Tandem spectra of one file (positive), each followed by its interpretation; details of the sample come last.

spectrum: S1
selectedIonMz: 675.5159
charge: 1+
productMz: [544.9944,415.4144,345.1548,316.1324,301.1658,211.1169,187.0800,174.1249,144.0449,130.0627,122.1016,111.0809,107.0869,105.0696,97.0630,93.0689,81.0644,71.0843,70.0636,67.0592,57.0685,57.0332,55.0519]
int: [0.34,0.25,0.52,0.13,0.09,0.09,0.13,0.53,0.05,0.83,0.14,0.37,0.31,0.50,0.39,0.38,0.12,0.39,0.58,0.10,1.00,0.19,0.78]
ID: Small ions: 71.0843 C5H11+, 70.0636 C4H8N+, 57.0685 C4H9+, 57.0332 C3H5O+. Often a marker: 70.0636 (proline immonium); isomers are possible. Elutes at 3.0 min.

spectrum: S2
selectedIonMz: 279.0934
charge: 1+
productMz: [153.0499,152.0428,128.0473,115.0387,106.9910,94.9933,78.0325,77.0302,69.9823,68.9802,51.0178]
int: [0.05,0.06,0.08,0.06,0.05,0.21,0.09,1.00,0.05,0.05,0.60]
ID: Best ion formula, uncertain: C8H15N4O7+. A better scan would help confirm this. Much of the strong signal is not assigned to this ion. Elutes at 1.9 min.

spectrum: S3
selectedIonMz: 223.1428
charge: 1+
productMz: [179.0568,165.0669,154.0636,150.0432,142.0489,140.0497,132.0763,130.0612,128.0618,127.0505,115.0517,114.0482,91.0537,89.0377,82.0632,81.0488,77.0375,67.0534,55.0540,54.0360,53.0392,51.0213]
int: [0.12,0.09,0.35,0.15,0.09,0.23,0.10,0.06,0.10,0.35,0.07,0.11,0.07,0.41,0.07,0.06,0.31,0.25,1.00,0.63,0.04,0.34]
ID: Best ion formula, uncertain: C12H19N2O2+. A better scan would help confirm this. Confidence 0.73. Elutes at 1.5 min.
Peak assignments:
  51.0213: C4H3+ (C8H16N2O2 lost)
  53.0392: C4H5+ (C8H14N2O2 lost)
  55.0540: C4H7+ (C8H12N2O2 lost)
  67.0534: C5H7+ (C7H12N2O2 lost)
  77.0375: C6H5+ (C6H14N2O2 lost)
  89.0377: C7H5+ (C5H14N2O2 lost)
  91.0537: C7H7+ (C5H12N2O2 lost)
  127.0505: C5H7N2O2+ (C7H12 lost)
  165.0669: C8H9N2O2+ (C4H10 lost)

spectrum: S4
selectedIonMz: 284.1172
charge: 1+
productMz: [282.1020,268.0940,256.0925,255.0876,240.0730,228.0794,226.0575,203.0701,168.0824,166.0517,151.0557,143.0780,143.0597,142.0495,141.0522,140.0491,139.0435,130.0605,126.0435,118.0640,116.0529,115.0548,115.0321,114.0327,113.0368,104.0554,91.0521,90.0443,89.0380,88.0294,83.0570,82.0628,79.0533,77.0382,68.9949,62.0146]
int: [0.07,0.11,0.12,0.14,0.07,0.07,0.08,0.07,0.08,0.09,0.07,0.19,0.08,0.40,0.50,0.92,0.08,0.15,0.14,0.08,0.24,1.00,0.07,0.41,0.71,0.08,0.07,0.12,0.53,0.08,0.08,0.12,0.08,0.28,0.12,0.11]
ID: Likely formula C19H13N3 ([M+H]+, ion C19H14N3+). A better scan would help confirm this. Confidence 0.92. Elutes at 1.6 min.
Peak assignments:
  77.0382: C6H5+
  79.0533: C6H7+
  89.0380: C7H5+ (C12H9N3 lost)
  113.0368: C9H5+ (C10H9N3 lost)
  115.0548: C9H7+ (C10H7N3 lost)
  118.0640: C8H8N+ (C11H6N2 lost)
  140.0491: C10H6N+ (C9H8N2 lost)
  143.0597: C9H7N2+ (C10H7N lost)
  228.0794: C17H10N+ (C2H4N2 lost)
Chance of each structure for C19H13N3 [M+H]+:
  Eudistomin U, c1ccc2c(-c3nccc4c3[nH]c3ccccc34)c[nH]c2c1, p=10%
  Marinoquinoline E, c1ccc2c(c1)nc(-c1c[nH]c3ccccc13)c1[nH]ccc12, p=9%
  something else, p=81%

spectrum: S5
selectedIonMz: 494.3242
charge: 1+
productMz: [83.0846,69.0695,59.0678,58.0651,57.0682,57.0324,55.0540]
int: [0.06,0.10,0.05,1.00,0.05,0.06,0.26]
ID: A weak lead: LPE 19:1, C24H48NO7P, [M+H]+. Confidence 0.56. Elutes at 2.4 min.
Peak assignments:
  55.0540: C4H7+
  57.0324: C3H5O+
  57.0682: C4H9+
  58.0651: C3H8N+
  69.0695: C5H9+
  83.0846: C6H11+

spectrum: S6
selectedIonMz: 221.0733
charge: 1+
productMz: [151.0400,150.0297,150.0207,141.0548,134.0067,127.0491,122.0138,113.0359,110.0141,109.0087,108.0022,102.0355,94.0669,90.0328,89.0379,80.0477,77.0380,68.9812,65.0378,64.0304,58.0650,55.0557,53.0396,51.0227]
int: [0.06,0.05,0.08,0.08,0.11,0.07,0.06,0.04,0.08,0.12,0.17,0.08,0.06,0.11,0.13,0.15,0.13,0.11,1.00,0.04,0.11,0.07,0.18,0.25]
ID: Candidate ion formulas, none certain: C11H13N2OS+ 0.81. Top candidate: [M+H]+ of C11H12N2OS. If C11H13N2OS+: assigned ions: 134.0067 C7H4NS+, 109.0087 C6H5S+, 102.0355 C4H8NS+, 90.0328 C6H4N+, 89.0379 C7H5+, 80.0477 C5H6N+, 77.0380 C6H5+, 65.0378 C5H5+, 58.0650 C3H8N+, 55.0557 C4H7+, 53.0396 C4H5+, 51.0227 C4H3+. Elutes at 1.7 min.

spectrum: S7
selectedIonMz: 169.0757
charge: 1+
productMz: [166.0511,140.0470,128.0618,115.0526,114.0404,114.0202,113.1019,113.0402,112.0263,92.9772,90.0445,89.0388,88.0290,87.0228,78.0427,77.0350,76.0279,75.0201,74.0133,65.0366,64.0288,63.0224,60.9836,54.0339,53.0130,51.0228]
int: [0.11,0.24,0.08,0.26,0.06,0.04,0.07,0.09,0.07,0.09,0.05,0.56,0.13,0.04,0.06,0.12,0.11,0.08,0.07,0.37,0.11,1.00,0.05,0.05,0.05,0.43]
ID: [M+H]+ of C11H8N2; best candidate, uncertain: Norharman, c1ccc2c(c1)[nH]c1cnccc12. Confidence 0.52. Elutes at 1.6 min.
Peak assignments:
  51.0228: C4H3+ (C7H6N2 lost)
  53.0130: C2HN2+ (C9H8 lost)
  54.0339: C3H4N+ (C8H5N lost)
  63.0224: C5H3+ (C6H6N2 lost)
  89.0388: C7H5+ (C4H4N2 lost)
  115.0526: C9H7+ (C2H2N2 lost)
Chance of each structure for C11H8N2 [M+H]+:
  Norharman, c1ccc2c(c1)[nH]c1cnccc12, p=52%
  C1=Cc2c[nH]c3cccc(c23)C=N1, p=4%
  something else, p=44%

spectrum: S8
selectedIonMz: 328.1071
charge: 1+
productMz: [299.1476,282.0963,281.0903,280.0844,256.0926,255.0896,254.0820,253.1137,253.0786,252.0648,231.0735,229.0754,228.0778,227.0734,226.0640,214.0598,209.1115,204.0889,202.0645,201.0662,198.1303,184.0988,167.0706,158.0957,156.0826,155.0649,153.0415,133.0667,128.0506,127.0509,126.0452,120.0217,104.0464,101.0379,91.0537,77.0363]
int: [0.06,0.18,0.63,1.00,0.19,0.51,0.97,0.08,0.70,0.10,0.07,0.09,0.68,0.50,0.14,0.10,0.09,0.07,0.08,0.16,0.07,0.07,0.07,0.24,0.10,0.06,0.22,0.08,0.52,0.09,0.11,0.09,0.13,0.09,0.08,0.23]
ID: Probably not a sample metabolite as such: calcium adduct ion, CaC13H22NO6+. Confidence 0.52. Elutes at 1.8 min.

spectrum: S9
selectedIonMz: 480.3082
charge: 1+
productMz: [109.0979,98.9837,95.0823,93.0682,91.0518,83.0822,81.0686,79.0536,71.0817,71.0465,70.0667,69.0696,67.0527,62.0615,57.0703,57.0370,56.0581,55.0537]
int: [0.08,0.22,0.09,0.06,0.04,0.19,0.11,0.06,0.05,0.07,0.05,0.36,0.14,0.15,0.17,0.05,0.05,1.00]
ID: Probably LPE 18:1, C23H46NO7P, as [M+H]+. Confidence 0.79. Elutes at 2.3 min.
Peak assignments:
  55.0537: C4H7+
  57.0703: C4H9+
  62.0615: C2H8NO+
  67.0527: C5H7+
  69.0696: C5H9+
  79.0536: C6H7+
  81.0686: C6H9+
  93.0682: C7H9+
  98.9837: H4O4P+

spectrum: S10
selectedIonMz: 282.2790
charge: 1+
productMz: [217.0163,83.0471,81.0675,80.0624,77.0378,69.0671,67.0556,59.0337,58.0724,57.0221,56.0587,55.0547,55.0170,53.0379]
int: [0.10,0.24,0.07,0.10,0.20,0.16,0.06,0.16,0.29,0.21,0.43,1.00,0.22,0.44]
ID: Best ion formula, uncertain: C18H36NO+. Possibly formed in the source. Confidence 0.86. Elutes at 3.0 min.
Peak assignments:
  53.0379: C4H5+
  55.0170: C3H3O+
  55.0547: C4H7+
  67.0556: C5H7+
  77.0378: C6H5+

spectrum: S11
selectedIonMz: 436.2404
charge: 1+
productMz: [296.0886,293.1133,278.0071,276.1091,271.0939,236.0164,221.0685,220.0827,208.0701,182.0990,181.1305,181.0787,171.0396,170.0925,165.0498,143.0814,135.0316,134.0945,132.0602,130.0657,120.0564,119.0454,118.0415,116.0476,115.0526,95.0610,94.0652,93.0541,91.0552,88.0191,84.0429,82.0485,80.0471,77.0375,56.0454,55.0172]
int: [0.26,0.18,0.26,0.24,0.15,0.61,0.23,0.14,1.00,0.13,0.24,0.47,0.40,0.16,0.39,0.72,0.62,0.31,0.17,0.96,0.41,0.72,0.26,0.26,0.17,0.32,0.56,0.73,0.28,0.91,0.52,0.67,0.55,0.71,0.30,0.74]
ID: Small ions: 95.0610 C5H7N2+, 94.0652 C6H8N+, 93.0541 C3H9O3+, 55.0172 C3H3O+. Elutes at 1.6 min.

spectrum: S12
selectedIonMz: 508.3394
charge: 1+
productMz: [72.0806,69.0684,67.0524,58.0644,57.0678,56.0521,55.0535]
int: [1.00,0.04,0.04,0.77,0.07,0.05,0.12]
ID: Candidate ion formulas, none certain: C32H46NO4+ 0.48. Small ions: 72.0806 C4H10N+, 58.0644 C3H8N+, 55.0535 C4H7+. Elutes at 2.6 min.

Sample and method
Organism or sample type: Antarctic bacteria
MS platform: Agilent QTOF
Medium: YES
Study: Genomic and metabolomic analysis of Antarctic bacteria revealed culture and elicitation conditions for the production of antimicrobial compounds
